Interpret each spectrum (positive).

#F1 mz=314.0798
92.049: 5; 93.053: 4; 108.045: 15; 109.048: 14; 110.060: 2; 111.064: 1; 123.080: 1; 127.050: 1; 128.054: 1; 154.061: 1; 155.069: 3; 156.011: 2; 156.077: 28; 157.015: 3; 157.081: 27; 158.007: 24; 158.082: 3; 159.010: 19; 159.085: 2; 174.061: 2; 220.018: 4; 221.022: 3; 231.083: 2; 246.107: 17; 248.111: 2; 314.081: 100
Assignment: By mass alone: 156.077 C6H10N3O2+, 110.060 C6H8NO+, 108.045 C6H6NO+, 92.049 C6H6N+. No confident formula. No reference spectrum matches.

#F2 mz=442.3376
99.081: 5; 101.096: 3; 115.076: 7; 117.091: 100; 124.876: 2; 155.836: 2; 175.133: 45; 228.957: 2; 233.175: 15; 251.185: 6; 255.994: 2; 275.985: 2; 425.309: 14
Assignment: Likely PPG (7), CC(O)COC(C)COC(C)COC(C)COC(C)COC(C)COC(C)CO (C21H44O8, [M+NH4]+). Likely class: Organooxygen compounds. (p = 0.76).
Chance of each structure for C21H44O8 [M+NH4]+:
  0.76 PPG (7), CC(O)COC(C)COC(C)COC(C)COC(C)COC(C)COC(C)CO
  0.04 CC(O)COCC(C)OCC(C)OCC(C)OCC(C)OCC(C)OCC(C)O
  0.20 not listed
Assigned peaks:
  251.185 = C12H27O5+ (loss of C9H21NO3)
  233.175 = C12H25O4+
  175.133 = C9H19O3+
  117.091 = C6H13O2+
  115.076 = C6H11O2+
  99.081 = C6H11O+

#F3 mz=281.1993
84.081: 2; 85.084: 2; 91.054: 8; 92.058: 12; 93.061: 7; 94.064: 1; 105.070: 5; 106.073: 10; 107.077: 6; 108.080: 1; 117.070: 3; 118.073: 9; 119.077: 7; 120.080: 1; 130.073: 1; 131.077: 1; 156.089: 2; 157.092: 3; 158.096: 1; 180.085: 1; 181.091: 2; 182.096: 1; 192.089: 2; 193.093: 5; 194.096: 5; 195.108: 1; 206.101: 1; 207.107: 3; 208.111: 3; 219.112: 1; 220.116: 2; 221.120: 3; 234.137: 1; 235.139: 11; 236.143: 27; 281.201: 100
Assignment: Neutral losses: C2H7N to 236.143. By mass alone: 117.070 C9H9+, 105.070 C8H9+, 91.054 C7H7+, 84.081 C5H10N+. No confident formula. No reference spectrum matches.

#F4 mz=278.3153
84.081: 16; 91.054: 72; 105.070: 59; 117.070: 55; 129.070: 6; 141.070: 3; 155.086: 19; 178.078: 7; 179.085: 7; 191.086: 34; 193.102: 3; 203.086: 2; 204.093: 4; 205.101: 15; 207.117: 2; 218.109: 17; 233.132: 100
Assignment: No confident formula. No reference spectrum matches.

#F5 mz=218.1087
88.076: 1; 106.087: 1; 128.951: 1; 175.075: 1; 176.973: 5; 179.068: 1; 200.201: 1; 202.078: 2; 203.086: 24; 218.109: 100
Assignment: Formula candidates: C12H13FN3+ 0.13. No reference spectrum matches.

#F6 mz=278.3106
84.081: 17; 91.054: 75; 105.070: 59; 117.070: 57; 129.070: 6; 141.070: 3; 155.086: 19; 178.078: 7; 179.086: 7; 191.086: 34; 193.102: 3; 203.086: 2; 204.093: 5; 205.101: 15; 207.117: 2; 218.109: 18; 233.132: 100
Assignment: No confident formula. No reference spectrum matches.

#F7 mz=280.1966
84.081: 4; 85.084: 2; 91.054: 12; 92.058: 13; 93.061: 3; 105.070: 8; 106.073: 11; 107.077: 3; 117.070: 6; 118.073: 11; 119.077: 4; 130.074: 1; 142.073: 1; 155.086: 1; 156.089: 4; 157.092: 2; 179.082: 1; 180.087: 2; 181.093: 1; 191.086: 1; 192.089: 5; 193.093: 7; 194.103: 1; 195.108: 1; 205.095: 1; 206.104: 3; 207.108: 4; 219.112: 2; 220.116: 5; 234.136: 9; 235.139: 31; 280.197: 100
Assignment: Neutral losses: C2H7N to 235.139. No confident formula. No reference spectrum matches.

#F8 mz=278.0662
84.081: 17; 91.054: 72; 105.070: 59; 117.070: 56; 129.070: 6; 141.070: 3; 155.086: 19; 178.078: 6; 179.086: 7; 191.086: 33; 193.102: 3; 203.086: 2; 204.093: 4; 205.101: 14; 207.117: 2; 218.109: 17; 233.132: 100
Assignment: By mass alone: 117.070 C9H9+, 105.070 C8H9+, 91.054 C7H7+. No confident formula. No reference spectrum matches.

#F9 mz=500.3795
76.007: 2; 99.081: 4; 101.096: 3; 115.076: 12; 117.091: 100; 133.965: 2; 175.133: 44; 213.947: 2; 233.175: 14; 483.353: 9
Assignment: Likely PPG (8), CC(O)COC(C)COC(C)COC(C)COC(C)COC(C)COC(C)COC(C)CO (C24H50O9, [M+NH4]+). (p = 0.77).
Chance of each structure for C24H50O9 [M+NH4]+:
  0.77 PPG (8), CC(O)COC(C)COC(C)COC(C)COC(C)COC(C)COC(C)COC(C)CO
  0.05 OCCCOCCCOCCCOCCCOCCCOCCCOCCCOCCCO
  0.04 CC(O)COC(C)COC(C)COC(C)COCC(C)OCC(C)OCC(C)OCC(C)O
  0.14 not listed
Assigned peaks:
  483.353 = C24H51O9+ (loss of NH3)
  233.175 = C12H25O4+
  175.133 = C9H19O3+
  117.091 = C6H13O2+
  115.076 = C6H11O2+
  99.081 = C6H11O+

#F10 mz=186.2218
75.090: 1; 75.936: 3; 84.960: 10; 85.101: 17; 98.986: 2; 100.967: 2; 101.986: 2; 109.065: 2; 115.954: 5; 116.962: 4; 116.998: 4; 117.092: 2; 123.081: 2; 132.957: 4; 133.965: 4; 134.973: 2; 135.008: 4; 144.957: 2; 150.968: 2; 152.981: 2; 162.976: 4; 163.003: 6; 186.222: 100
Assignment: Ion formula probably C12H28N+.

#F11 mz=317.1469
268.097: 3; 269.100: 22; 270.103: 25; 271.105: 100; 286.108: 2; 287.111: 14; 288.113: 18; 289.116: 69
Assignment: Neutral losses: C2H4 to 289.116, C2H6O to 271.105. No confident formula. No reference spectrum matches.

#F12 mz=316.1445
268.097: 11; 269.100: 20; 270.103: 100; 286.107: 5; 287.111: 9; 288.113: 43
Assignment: Neutral losses: C2H4 to 288.113, C2H6O to 270.103. Formula candidates: C20H18N3O+ 0.71. The first would be C20H17N3O as [M+H]+. Under C20H18N3O+: fragments: 288.113 C18H14N3O+, 270.103 C18H12N3+. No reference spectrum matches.

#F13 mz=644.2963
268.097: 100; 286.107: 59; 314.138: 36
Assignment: Ion formula C36H42N3O8+; adduct and structure open. Another ion of the same compound would help confirm this. (p = 0.95).
Assigned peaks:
  314.138 = C18H20NO4+
  286.107 = C16H16NO4+
  268.097 = C16H14NO3+

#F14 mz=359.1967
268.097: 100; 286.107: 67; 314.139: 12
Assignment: Ion formula probably C20H27N2O4+. Some main peaks are unassigned, so the spectrum may be mixed.

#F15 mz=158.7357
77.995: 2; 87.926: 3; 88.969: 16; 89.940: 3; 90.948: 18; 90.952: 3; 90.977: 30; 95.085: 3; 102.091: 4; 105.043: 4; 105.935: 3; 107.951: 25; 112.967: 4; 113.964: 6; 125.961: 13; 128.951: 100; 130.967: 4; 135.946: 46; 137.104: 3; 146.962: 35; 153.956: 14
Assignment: Reads as inorganic or metal-containing ion. (p = 0.80).

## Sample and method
MS platform: Q Exactive
Study design: Sponge extracts were analyzed by LC-MS in positive mode to look for halogenated metabolites. Samples were run without metal infusion and with post-column infusion of calcium, vanadium and magnesium or of iron, copper and zinc to detect metal adducts.
Preparation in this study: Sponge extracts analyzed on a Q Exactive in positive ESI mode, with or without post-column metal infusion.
Method: positive mode, no metal infusion
Run type: pooled QC
Dataset: 06102022 QE pos-mode
